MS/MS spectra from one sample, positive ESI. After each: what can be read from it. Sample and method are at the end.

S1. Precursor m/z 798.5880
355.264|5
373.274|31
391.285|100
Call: Best ion formula, uncertain: C48H80NO8+. Another ion of the same compound would help confirm this. Confidence 0.81. Energy setting: 20.
Annotated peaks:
  391.285 C24H39O4+
  373.274 C24H37O3+
  355.264 C24H35O2+

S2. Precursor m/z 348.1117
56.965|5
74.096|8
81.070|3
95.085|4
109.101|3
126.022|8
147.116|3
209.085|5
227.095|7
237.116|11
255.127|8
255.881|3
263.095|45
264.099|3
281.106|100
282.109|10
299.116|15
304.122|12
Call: Reads as metal adduct ion. Confidence 0.60. Energy setting: 30.

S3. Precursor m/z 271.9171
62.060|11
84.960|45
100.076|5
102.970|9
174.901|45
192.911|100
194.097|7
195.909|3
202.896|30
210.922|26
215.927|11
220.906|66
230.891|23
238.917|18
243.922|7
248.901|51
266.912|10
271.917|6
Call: Reads as inorganic or metal-containing ion. Confidence 0.80. Energy setting: 25.

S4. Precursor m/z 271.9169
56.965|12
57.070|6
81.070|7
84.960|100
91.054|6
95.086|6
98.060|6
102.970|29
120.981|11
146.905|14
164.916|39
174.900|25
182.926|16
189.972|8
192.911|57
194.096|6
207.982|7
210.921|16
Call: Reads as inorganic or metal-containing ion. Confidence 0.80. Energy setting: 50.

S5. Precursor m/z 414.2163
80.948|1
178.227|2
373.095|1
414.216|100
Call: Best ion formula, uncertain: C21H33KN3O3+. Another ion of the same compound would help confirm this. Energy setting: 25.

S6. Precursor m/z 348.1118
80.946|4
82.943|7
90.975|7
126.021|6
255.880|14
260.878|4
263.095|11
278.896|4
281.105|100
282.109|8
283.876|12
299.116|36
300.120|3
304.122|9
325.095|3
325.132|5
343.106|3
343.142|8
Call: Reads as metal adduct ion. Confidence 0.60. Energy setting: 25.

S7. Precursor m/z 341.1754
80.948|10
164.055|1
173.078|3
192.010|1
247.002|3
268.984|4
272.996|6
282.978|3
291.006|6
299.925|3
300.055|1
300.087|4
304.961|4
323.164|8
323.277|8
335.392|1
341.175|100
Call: Best ion formula, uncertain: C21H25O4+. A better scan would help confirm this. Energy setting: 15.

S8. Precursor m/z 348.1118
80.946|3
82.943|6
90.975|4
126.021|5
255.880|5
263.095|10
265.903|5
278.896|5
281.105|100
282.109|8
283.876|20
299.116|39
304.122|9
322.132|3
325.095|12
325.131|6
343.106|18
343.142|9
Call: Reads as metal adduct ion. Confidence 0.60. Energy setting: 20.

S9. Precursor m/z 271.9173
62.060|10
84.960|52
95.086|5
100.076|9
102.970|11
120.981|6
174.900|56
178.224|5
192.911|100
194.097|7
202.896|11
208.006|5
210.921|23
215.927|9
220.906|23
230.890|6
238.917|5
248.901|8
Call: Reads as inorganic or metal-containing ion. A better scan would help confirm this. Confidence 0.78. Energy setting: 30.

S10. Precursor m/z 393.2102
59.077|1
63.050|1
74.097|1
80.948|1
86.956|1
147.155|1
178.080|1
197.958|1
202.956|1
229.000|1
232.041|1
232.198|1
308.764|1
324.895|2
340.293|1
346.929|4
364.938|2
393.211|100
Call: Ion formula C16H34NaO9+; adduct and structure open. Another ion of the same compound would help confirm this. Energy setting: 10.

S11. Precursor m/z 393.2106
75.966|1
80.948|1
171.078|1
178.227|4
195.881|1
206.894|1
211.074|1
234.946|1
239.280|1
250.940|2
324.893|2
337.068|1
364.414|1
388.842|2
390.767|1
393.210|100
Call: Ion formula C16H34NaO9+; adduct and structure open. Another ion of the same compound would help confirm this. Energy setting: 10.

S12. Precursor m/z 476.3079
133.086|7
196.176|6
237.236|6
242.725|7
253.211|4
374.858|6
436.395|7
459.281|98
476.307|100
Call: Mass differences fit NH3 to 459.281. Low-mass fragments fit 133.086 C6H13O3+. Energy setting: 10.

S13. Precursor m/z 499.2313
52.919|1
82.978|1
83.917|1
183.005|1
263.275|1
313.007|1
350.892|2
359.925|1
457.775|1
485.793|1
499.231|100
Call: Best ion formula, uncertain: C26H36NaO8+. Energy setting: 10.

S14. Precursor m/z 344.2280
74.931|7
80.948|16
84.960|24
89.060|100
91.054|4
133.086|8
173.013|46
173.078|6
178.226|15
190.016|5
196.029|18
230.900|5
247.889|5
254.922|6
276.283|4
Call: [M+NH4]+ of C14H30O8; best candidate, uncertain: heptaethylene glycol, OCCOCCOCCOCCOCCOCCOCCO. Some main peaks are unassigned, so the spectrum may be mixed. Energy setting: 50.

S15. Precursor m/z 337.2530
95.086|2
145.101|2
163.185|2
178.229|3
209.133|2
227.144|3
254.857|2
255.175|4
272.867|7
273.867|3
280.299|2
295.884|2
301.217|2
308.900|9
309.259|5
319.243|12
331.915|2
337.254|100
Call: Best ion formula, uncertain: C24H33O+. Energy setting: 15.

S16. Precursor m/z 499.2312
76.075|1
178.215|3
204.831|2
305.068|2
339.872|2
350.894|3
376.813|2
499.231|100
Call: Best ion formula, uncertain: C26H36NaO8+. Energy setting: 15.

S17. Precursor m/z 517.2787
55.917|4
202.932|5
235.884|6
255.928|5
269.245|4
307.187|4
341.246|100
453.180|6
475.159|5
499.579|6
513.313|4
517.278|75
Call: Ion formula C27H42NaO8+; adduct and structure open. A better scan would help confirm this. Confidence 0.94. Energy setting: 15.
Annotated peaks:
  517.278 C27H42NaO8+ (precursor)
  341.246 C21H34NaO2+ loss of C6H8O6

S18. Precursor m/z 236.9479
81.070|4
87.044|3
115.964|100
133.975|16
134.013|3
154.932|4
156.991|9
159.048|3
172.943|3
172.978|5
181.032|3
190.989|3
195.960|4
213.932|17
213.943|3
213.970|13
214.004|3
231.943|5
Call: Reads as inorganic or metal-containing ion. Confidence 0.80. Energy setting: 20.

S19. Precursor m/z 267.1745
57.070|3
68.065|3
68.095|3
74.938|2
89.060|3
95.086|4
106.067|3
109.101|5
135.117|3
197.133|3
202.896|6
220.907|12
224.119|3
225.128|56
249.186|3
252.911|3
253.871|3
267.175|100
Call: Tentative formulas, best first: C19H23O+, score 0.88. Assuming C19H23O+: peaks explained: 225.128 C16H17O+, 197.133 C15H17+, 135.117 C10H15+, 109.101 C8H13+, 95.086 C7H11+, 57.070 C4H9+. Mass differences fit C3H6 to 225.128. Energy setting: 20.

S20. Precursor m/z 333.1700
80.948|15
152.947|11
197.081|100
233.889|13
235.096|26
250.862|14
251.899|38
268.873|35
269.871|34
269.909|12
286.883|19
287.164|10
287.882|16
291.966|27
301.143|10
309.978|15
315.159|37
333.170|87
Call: Ion formula C19H25O5+; adduct and structure open. Energy setting: 20.

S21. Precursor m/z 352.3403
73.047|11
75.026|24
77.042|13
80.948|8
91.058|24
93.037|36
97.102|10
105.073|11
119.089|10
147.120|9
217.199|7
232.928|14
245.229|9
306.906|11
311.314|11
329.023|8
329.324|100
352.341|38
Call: Low-mass fragments fit 97.102 C7H13+. Energy setting: 20.

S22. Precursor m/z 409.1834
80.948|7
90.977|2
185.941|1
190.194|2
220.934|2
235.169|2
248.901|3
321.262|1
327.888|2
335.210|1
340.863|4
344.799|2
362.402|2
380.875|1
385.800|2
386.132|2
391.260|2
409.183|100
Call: Ion formula C16H34KO9+; adduct and structure open. Another ion of the same compound would help confirm this. Energy setting: 20.

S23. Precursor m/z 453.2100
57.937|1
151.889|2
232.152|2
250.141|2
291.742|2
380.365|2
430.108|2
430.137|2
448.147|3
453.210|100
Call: Ion formula C18H38KO10+; adduct and structure open. Another ion of the same compound would help confirm this. Energy setting: 20.

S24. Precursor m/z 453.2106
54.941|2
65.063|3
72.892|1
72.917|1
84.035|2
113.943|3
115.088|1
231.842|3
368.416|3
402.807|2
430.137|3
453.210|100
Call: Best ion formula, uncertain: C18H38KO10+. Another ion of the same compound would help confirm this. Energy setting: 20.

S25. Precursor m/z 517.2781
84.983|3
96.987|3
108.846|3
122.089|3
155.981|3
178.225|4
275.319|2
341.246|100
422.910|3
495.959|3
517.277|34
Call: Best ion formula, uncertain: C27H42NaO8+. Confidence 0.55. Energy setting: 20.
Annotated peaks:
  517.277 C27H42NaO8+ (precursor)
  341.246 C21H34NaO2+ loss of C6H8O6

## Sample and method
Study organism: Homo sapiens
Title: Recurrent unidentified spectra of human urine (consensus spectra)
